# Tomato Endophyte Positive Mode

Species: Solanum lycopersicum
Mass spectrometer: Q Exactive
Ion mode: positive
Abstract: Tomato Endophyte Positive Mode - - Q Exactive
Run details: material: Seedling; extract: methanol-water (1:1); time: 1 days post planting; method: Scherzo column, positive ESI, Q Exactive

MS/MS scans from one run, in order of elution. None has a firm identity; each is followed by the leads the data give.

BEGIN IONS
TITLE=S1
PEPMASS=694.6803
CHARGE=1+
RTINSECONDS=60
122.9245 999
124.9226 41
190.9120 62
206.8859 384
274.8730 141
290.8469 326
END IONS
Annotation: Likely inorganic or metal-containing ion.

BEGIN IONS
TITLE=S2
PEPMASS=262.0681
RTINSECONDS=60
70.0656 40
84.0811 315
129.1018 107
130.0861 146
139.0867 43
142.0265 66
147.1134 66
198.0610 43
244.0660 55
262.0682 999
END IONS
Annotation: Ranked ion formulas (unconfirmed): C9H16N3O2S2+ (56% of fragment height). By mass alone: 84.0811 C5H10N+, 70.0656 C4H8N+.

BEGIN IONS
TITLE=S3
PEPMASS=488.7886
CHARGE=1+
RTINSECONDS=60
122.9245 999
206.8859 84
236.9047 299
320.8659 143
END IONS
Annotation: Likely inorganic or metal-containing ion.

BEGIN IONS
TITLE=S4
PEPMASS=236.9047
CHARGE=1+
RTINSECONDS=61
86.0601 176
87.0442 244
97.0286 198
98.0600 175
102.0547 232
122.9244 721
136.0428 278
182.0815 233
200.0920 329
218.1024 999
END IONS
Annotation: Likely inorganic or metal-containing ion. This scan alone may not settle the call.

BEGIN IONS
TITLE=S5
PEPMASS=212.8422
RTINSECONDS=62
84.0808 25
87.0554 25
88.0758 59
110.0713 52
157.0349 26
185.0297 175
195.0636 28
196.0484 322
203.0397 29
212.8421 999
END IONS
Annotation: Unassigned.

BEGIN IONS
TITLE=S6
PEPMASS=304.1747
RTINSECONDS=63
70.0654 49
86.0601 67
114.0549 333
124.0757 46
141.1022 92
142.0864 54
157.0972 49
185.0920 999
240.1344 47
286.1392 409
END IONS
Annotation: Tentative composition C14H26NO6+. The call may need more than this one scan. Some main peaks are unassigned, so the spectrum may be mixed.

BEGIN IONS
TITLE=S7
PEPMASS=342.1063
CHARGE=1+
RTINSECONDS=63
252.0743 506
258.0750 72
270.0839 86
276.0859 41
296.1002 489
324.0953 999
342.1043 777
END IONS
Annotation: Tentatively Nicotianamine, NC(CCNC(CCN1CCC1C(=O)O)C(=O)O)C(=O)O (C12H21N3O6, [M+K]+). Likely class: Carboxylic acids and derivatives. This ion alone may not settle the call.
Annotated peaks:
m/z 252.0743 C9H15KN3O3+ (loss of C3H6O3)
m/z 258.0750 C9H17KNO5+ (loss of C3H4N2O)
m/z 270.0839 C9H17KN3O4+ (loss of C3H4O2)
m/z 296.1002 C11H19KN3O4+ (loss of CH2O2)
m/z 324.0953 C12H19KN3O5+ (loss of H2O)
m/z 342.1043 C12H21KN3O6+ (precursor)

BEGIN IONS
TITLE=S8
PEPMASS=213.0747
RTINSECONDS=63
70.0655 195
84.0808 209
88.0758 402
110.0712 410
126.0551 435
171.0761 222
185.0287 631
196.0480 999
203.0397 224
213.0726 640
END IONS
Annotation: Tentative composition C9H10N4NaO+. This scan alone may not settle the call.

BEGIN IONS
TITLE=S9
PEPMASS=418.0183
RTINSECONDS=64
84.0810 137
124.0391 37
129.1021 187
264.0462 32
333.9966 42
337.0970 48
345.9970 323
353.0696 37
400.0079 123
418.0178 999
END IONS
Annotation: Ranked ion formulas (unconfirmed): C18H14BrFN3O3+ (79% of fragment height). Mass differences fit H2O to 400.0079. By mass alone: 84.0810 C5H10N+.

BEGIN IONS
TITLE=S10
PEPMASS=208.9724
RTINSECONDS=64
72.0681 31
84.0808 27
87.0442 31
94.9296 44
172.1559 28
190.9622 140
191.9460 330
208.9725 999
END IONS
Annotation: Likely inorganic or metal-containing ion.

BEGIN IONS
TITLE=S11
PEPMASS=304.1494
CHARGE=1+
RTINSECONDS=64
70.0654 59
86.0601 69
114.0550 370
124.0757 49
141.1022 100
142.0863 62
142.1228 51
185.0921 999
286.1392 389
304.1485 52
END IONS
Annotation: [M+H]+ of C12H21N3O6, probably Nicotianamine, NC(CCNC(CCN1CCC1C(=O)O)C(=O)O)C(=O)O. Likely class: Carboxylic acids and derivatives.
Ranked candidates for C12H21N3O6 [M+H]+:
Nicotianamine, NC(CCNC(CCN1CCC1C(=O)O)C(=O)O)C(=O)O 0.75
none of these 0.25
Annotated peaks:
m/z 70.0654 C4H8N+
m/z 86.0601 C4H8NO+
m/z 114.0550 C5H8NO2+ (loss of C7H14N2O4)
m/z 124.0757 C7H10NO+ (loss of C5H12N2O5)
m/z 141.1022 C7H13N2O+ (loss of C5H9NO5)
m/z 142.0863 C7H12NO2+ (loss of C5H10N2O4)
m/z 142.1228 C8H16NO+ (loss of C4H6N2O5)
m/z 185.0921 C8H13N2O3+ (loss of C4H9NO3)
m/z 286.1392 C12H20N3O5+ (loss of H2O)
m/z 304.1485 C12H22N3O6+ (precursor)

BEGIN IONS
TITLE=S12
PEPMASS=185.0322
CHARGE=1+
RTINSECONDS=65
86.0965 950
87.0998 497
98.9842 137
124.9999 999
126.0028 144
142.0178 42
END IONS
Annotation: Tentative composition C5H10KN2O3+. This ion alone may not settle the call.

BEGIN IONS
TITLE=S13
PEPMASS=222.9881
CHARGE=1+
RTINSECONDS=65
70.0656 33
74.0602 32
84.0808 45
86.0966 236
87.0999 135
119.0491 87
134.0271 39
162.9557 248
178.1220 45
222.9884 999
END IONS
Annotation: No confident match or formula.

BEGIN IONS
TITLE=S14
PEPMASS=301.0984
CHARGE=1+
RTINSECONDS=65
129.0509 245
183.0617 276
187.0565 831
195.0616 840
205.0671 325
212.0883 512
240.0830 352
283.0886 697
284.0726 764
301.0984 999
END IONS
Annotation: Mass differences fit NH3 to 284.0726, H2O to 283.0886.

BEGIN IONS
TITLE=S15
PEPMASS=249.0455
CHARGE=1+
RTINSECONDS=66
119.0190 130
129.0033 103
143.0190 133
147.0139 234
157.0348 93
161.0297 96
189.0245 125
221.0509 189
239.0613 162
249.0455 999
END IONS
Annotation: Mass differences fit CO to 221.0509, C2H4O2 to 189.0245.
